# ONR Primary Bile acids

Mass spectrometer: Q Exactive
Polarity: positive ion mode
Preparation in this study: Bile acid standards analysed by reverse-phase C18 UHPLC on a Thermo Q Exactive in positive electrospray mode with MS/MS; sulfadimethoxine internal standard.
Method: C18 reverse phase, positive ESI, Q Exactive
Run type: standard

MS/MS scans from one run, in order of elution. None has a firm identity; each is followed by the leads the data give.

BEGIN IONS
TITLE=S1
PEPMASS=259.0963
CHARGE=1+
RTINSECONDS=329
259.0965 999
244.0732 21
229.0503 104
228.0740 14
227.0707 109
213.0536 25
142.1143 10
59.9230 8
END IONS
Tentatively Xanthoxyletin, COc1c2c(cc3oc(=O)ccc13)OC(C)(C)C=C2 (C15H14O4, [M+H]+). Likely class: Coumarins and derivatives. Confidence 0.58.
Chance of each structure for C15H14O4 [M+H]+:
- Xanthoxyletin, COc1c2c(cc3oc(=O)ccc13)OC(C)(C)C=C2 (58%)
- not listed (42%)
Assigned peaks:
- 259.0965 = C15H15O4+ precursor
- 244.0732 = C14H12O4+•
- 229.0503 = C13H9O4+ loss of C2H6
- 227.0707 = C14H11O3+ loss of CH4O

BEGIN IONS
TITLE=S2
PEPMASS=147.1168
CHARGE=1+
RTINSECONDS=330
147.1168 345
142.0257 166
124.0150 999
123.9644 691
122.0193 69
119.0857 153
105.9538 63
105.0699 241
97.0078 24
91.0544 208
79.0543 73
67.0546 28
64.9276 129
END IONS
Ion formula probably C11H15+. Some main peaks are unassigned, so the spectrum may be mixed.

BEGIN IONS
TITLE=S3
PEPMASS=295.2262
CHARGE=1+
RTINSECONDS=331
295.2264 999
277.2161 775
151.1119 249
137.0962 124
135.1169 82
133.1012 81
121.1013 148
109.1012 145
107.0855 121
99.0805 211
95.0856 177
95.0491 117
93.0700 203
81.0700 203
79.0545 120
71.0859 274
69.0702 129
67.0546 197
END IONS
A weak lead: FA 18:3;O, C18H30O3, [M+H]+. Confidence 0.55.
Assigned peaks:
- 295.2264 = C18H31O3+ precursor
- 277.2161 = C18H29O2+ loss of H2O
- 151.1119 = C10H15O+
- 137.0962 = C9H13O+
- 135.1169 = C10H15+
- 133.1012 = C10H13+
- 121.1013 = C9H13+
- 109.1012 = C8H13+
- 107.0855 = C8H11+
- 99.0805 = C6H11O+
- 95.0856 = C7H11+
- 95.0491 = C6H7O+
- 93.0700 = C7H9+
- 81.0700 = C6H9+
- 79.0545 = C6H7+
- 71.0859 = C5H11+
- 69.0702 = C5H9+
- 67.0546 = C5H7+

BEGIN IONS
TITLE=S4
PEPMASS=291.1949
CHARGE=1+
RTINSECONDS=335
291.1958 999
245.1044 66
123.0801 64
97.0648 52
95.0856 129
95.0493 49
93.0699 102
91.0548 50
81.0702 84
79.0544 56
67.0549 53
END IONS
Tentatively oxabolone, CC12CCC3C4CCC(=O)C(O)=C4CCC3C1CCC2O (C18H26O3, [M+H]+). Confidence 0.64.
Chance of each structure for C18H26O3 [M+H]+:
- oxabolone, CC12CCC3C4CCC(=O)C(O)=C4CCC3C1CCC2O (64%)
- not listed (36%)
Assigned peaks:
- 291.1958 = C18H27O3+ precursor
- 123.0801 = C8H11O+
- 97.0648 = C6H9O+
- 95.0856 = C7H11+
- 95.0493 = C6H7O+
- 93.0699 = C7H9+
- 91.0548 = C7H7+
- 81.0702 = C6H9+
- 79.0544 = C6H7+
- 67.0549 = C5H7+

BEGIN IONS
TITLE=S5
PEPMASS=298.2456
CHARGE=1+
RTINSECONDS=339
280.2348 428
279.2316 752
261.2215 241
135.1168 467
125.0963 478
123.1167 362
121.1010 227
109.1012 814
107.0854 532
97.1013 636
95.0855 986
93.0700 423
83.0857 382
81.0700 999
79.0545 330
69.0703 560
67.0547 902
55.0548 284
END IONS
Neutral losses: H2O to 280.2348. By mass alone: 97.1013 C7H13+, 95.0855 C7H11+, 93.0700 C7H9+, 83.0857 C6H11+, 81.0700 C6H9+, 79.0545 C6H7+, 69.0703 C5H9+, 67.0547 C5H7+, 55.0548 C4H7+.

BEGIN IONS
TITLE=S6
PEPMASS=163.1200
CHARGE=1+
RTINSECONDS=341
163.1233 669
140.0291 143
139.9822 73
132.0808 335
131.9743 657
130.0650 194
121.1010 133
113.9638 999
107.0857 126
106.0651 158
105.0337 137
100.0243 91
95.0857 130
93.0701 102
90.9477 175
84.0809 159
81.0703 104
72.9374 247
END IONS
By mass alone: 95.0857 C7H11+, 84.0809 C5H10N+, 81.0703 C6H9+.

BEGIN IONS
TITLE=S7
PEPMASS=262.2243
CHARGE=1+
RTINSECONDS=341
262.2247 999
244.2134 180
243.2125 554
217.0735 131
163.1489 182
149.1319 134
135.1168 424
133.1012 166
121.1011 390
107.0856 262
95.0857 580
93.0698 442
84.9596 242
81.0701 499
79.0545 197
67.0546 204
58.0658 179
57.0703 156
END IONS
By mass alone: 95.0857 C7H11+, 81.0701 C6H9+, 67.0546 C5H7+, 58.0658 C3H8N+, 57.0703 C4H9+.

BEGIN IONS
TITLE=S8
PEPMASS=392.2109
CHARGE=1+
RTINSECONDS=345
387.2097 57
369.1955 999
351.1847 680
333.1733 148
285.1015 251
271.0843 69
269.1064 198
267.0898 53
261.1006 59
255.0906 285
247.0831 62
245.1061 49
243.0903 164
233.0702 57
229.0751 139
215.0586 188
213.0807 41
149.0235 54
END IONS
Likely iron adduct ion: FeC18H37N2O2Na+. Confidence 0.63.

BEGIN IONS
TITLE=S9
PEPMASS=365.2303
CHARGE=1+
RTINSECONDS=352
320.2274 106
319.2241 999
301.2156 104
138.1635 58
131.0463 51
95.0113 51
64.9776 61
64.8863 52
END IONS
Neutral losses: CH2O2 to 319.2241, CH2O2 + H2O to 301.2156.

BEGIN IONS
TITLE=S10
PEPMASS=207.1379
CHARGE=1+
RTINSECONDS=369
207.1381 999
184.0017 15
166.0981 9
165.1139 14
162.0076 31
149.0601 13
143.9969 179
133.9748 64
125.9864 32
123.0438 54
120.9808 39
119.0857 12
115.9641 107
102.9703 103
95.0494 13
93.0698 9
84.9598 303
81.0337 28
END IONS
Ion formula probably C13H19O2+. This spectrum alone may not be enough to confirm it.

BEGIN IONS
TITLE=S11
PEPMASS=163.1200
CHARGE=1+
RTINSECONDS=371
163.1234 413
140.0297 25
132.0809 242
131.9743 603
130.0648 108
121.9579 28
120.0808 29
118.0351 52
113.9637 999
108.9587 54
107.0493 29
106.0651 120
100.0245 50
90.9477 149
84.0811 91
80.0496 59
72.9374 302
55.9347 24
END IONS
Reads as inorganic or metal-containing ion. Confidence 0.80.

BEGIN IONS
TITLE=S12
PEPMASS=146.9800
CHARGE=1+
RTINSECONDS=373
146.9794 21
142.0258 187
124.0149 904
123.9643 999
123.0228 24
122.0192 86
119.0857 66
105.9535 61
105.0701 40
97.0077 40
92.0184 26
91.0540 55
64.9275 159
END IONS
No confident match or formula.

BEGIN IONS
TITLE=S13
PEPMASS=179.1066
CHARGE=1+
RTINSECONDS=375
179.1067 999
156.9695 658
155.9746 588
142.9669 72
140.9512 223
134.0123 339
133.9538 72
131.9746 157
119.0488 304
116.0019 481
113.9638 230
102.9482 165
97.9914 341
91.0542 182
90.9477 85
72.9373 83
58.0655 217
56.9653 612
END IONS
Ion formula probably C11H15O2+. Possibly formed in the source. Some main peaks are unassigned, so the spectrum may be mixed.

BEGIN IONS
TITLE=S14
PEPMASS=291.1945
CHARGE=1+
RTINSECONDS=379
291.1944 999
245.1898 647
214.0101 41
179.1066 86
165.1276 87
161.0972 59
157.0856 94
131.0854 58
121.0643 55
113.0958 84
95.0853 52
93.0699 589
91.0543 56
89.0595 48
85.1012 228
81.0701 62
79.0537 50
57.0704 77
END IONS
Ion formula probably C18H27O3+. Confidence 0.87.
Chance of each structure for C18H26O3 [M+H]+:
- CCC1C2CCC3=CC(=O)CCC3C2CCC1(C)C(=O)O (13%)
- Allahabadolactone B, CC=CC(O)C1OC(=O)C2(C)C1C=CC1CC(C)CCC12 (3%)
- not listed (84%)
Assigned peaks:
- 291.1944 = C18H27O3+ precursor
- 245.1898 = C17H25O+ loss of CH2O2
- 179.1066 = C11H15O2+
- 165.1276 = C11H17O+
- 157.0856 = C8H13O3+
- 131.0854 = C10H11+
- 121.0643 = C8H9O+
- 113.0958 = C7H13O+
- 95.0853 = C7H11+
- 93.0699 = C7H9+
- 91.0543 = C7H7+
- 85.1012 = C6H13+
- 81.0701 = C6H9+
- 79.0537 = C6H7+
- 57.0704 = C4H9+

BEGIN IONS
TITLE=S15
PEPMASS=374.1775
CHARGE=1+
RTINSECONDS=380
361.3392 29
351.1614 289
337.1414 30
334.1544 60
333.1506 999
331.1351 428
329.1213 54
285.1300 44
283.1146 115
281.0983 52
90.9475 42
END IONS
Reads as metal adduct ion. Confidence 0.58.

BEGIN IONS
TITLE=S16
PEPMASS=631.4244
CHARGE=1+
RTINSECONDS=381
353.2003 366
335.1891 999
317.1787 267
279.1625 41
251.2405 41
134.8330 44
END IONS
Candidate ion formulas, none certain: C34H63O8S+ (85% of fragment height).

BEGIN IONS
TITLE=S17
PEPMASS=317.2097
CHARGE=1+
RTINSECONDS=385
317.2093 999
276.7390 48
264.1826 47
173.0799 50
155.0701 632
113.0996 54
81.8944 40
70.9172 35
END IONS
By mass alone: 155.0701 C8H11O3+. Candidate ion formulas, none certain: C20H29O3+ (38% of fragment height).

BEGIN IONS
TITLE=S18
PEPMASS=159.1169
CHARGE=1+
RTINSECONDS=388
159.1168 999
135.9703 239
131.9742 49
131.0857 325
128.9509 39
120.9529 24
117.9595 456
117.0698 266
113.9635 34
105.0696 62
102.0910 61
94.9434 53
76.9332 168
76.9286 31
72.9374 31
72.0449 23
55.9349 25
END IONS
Ion formula probably C12H15+.

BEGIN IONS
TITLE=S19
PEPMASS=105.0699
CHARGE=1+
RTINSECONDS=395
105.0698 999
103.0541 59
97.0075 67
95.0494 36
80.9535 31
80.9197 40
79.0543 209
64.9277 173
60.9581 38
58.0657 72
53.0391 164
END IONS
Ion formula probably C8H9+. Possibly formed in the source.

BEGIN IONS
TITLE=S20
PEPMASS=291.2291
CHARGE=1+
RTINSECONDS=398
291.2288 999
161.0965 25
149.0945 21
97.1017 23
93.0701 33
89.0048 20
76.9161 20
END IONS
Likely formula C17H32O2 ([M+Na]+, ion C17H32NaO2+). Another ion of the same compound would help confirm this. Confidence 0.80.
Assigned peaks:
- 291.2288 = C17H32NaO2+ precursor
- 149.0945 = C8H14NaO+
- 97.1017 = C7H13+
- 93.0701 = C7H9+

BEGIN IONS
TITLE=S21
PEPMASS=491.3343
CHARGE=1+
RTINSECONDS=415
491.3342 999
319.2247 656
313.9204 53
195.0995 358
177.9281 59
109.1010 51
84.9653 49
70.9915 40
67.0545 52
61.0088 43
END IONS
By mass alone: 109.1010 C8H13+, 67.0545 C5H7+. Candidate ion formulas, none certain: C27H48NaO6+ (63% of fragment height).

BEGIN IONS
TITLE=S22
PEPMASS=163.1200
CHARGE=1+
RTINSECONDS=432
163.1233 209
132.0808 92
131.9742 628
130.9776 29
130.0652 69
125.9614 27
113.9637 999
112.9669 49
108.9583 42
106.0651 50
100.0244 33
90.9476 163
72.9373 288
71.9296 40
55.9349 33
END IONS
Reads as inorganic or metal-containing ion. Confidence 0.80.

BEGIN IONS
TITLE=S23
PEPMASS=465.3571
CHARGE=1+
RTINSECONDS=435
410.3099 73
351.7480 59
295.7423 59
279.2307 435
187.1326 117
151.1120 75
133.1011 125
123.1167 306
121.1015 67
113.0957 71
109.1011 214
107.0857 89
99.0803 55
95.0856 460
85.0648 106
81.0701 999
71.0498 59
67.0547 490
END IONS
Candidate ion formulas, none certain: C28H49O5+ (76% of fragment height). The first would be C28H48O5 as [M+H]+. Assuming C28H49O5+: fragments: 187.1326 C10H19O3+, 151.1120 C10H15O+, 133.1011 C10H13+, 123.1167 C9H15+, 121.1015 C9H13+, 113.0957 C7H13O+, 109.1011 C8H13+, 107.0857 C8H11+, 99.0803 C6H11O+, 95.0856 C7H11+, 85.0648 C5H9O+, 81.0701 C6H9+, 71.0498 C4H7O+, 67.0547 C5H7+.

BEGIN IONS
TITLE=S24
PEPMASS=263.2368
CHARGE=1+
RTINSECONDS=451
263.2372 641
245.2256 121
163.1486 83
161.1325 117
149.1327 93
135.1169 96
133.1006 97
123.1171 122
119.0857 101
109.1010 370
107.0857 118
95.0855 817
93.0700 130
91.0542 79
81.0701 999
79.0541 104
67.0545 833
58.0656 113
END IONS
The ion is C18H31O+. Likely class: Fatty Acyls. Confidence 1.00.
Assigned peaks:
- 263.2372 = C18H31O+ precursor
- 245.2256 = C18H29+ loss of H2O
- 163.1486 = C12H19+
- 161.1325 = C12H17+
- 149.1327 = C11H17+
- 135.1169 = C10H15+
- 133.1006 = C10H13+
- 123.1171 = C9H15+
- 119.0857 = C9H11+
- 109.1010 = C8H13+
- 107.0857 = C8H11+
- 95.0855 = C7H11+
- 93.0700 = C7H9+
- 91.0542 = C7H7+
- 81.0701 = C6H9+
- 79.0541 = C6H7+
- 67.0545 = C5H7+

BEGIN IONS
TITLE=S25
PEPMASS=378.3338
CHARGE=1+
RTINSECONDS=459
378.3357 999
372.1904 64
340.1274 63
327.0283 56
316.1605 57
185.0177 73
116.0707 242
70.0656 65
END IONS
By mass alone: 116.0707 C5H10NO2+, 70.0656 C4H8N+.
